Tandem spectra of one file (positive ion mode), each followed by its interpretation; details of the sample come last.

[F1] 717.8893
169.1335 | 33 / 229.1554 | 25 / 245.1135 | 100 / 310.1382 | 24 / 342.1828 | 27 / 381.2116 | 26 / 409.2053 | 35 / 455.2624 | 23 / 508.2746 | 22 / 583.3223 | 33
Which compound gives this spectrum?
Formula: undetermined. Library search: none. tR 4.4 min.

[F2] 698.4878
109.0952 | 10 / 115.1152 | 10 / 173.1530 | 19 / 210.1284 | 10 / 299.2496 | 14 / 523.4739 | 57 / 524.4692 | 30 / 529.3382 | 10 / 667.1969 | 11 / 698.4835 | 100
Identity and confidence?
Formula: undetermined. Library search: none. tR 10.5 min.

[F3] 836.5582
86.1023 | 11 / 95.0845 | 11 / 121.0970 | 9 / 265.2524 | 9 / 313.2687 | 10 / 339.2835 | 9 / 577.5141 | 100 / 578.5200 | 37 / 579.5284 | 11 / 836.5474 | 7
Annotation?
Formula: undetermined. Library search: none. tR 9.4 min.

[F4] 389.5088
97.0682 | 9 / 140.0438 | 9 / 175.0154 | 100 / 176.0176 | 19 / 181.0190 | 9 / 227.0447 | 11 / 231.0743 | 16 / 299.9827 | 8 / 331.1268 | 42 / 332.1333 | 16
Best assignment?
By mass alone: 140.0438 C5H6N3O2+. Formula: undetermined. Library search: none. tR 5.8 min.

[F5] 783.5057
85.1079 | 7 / 95.0875 | 6 = C7H11+ / 125.1303 | 6 / 137.1365 | 10 / 181.9533 | 6 / 299.2458 | 5 / 523.4705 | 100 / 524.4730 | 31 / 525.4899 | 7 = C33H65O4+ / 526.4872 | 10
Identity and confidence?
Best ion formula, uncertain: C39H76O13P+. Confidence 0.58. tR 9.2 min.

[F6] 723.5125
83.0909 | 6 / 95.0904 | 11 / 109.0993 | 9 / 299.2525 | 8 / 328.2900 | 9 / 359.2476 | 7 / 421.2419 | 7 / 551.5032 | 100 = C35H67O4+ / 552.5013 | 39 / 553.5043 | 10
What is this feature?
Ion C38H76O10P+, likely [M+H]+ of C38H75O10P; structure open. Likely class: Glycerophospholipids. Confidence 0.75. tR 8.9 min.

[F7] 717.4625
99.9645 | 9 / 123.1149 | 10 / 141.1636 | 10 = C10H21+ / 195.0038 | 100 / 255.0580 | 14 / 339.2540 | 9 / 368.1492 | 9 / 523.4739 | 26 / 524.4730 | 14 / 717.4575 | 26
Which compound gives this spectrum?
Best ion formula, uncertain: C36H71NaO10P+. Confidence 0.58. tR 12.0 min.

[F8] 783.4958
81.0744 | 12 / 86.0693 | 8 / 95.0855 | 16 = C7H11+ / 207.2126 | 9 = C15H27+ / 410.3217 | 8 / 523.4699 | 100 / 524.4769 | 38 / 525.4764 | 12 / 542.2946 | 8 / 679.0372 | 11
Which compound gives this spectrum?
Tentatively the lipid PI 30:0 (C39H75O13P, [M+H]+). Confidence 0.58. tR 9.2 min.

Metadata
Source given for the study: environmental samples
MS platform: maXis
Preparation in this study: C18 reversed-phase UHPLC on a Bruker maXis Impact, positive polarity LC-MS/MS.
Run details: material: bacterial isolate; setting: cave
Title: Cave Bacteria Metabolic Profiling
